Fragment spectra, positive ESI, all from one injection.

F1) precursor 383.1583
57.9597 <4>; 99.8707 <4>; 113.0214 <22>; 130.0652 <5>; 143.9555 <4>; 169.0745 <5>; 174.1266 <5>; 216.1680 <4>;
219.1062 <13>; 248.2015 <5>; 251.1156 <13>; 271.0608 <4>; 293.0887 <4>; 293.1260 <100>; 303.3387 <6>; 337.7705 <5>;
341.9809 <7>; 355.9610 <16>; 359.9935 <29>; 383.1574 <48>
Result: Losses from the precursor: C5H8O4 to 251.1156. Low-mass fragments fit 130.0652 C9H8N+. Formula: undetermined. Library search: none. It comes off at 174 s.

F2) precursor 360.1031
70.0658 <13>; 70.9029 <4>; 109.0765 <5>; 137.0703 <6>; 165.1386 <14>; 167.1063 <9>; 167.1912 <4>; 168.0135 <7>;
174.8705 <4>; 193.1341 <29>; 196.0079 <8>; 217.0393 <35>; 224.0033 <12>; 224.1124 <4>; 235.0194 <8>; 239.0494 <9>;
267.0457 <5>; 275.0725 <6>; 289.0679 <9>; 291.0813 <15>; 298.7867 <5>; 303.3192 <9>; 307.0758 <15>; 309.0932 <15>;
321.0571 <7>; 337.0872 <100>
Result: Low-mass fragments fit 70.0658 C4H8N+. Formula: undetermined. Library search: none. It comes off at 95 s.

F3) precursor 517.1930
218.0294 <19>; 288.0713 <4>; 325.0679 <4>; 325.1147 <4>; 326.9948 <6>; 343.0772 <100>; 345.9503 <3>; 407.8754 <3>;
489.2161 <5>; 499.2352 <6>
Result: Tentative formulas, best first: C24H29N4O9+ (score 0.16, explains 65%). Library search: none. It comes off at 94 s.

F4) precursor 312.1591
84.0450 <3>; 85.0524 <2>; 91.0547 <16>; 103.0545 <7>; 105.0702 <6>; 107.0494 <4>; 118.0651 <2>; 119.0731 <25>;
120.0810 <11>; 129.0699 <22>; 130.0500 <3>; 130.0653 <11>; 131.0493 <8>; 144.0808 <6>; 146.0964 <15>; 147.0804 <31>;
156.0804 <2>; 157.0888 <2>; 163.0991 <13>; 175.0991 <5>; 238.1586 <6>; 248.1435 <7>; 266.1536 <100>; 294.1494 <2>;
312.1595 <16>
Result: Likely formula C19H21NO3 ([M+H]+, ion C19H22NO3+). Confidence 0.99. It comes off at 145 s.
Fragment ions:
- 91.0547: C7H7+
- 103.0545: C8H7+
- 105.0702: C8H9+
- 119.0731: C8H9N+•
- 120.0810: C8H10N+ (C11H12O3 lost)
- 129.0699: C10H9+ (C9H13NO3 lost)
- 130.0653: C9H8N+ (C10H14O3 lost)
- 131.0493: C9H7O+ (C10H15NO2 lost)
- 144.0808: C10H10N+ (C9H12O3 lost)
- 146.0964: C10H12N+ (C9H10O3 lost)
- 147.0804: C10H11O+ (C9H11NO2 lost)
- 163.0991: C10H13NO+•
- 248.1435: C18H18N+ (CH2O2 + H2O lost)
- 312.1595: precursor

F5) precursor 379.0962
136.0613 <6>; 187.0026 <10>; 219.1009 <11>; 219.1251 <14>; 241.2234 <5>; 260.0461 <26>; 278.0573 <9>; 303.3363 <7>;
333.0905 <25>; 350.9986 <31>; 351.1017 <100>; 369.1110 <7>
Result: Losses from the precursor: CO to 351.1017, CH2O2 to 333.0905. Formula: undetermined. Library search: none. It comes off at 169 s.

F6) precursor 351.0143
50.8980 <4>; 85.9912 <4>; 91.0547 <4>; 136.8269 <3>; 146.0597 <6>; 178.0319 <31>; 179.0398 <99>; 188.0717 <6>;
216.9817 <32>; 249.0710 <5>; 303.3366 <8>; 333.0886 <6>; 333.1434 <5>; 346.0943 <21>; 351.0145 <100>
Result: Tentative formulas, best first: C12H13Cl2N2O6+ (score 0.08, explains 42%). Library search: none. It comes off at 129 s.

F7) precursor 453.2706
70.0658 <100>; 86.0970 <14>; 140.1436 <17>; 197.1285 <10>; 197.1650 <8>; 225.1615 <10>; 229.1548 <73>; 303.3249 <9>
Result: Likely formula C22H36N4O6 ([M+H]+, ion C22H37N4O6+). Confidence 0.84. It comes off at 144 s.
Fragment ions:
- 70.0658: C4H8N+
- 86.0970: C5H12N+
- 140.1436: C9H18N+
- 197.1285: C10H17N2O2+
- 197.1650: C11H21N2O+
- 229.1548: C11H21N2O3+

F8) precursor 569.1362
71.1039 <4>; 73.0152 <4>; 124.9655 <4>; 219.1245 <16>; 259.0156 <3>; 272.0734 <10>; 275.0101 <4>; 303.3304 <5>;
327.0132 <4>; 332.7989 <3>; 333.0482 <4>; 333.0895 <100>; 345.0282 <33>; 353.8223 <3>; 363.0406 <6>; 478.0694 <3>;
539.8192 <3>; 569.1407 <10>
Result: Tentative formulas, best first: C22H25N4O14+ (score 0.10, explains 68%). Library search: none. It comes off at 155 s.

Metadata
Organism: Staphylococcus
Acquired on: Q Exactive HF
Preparation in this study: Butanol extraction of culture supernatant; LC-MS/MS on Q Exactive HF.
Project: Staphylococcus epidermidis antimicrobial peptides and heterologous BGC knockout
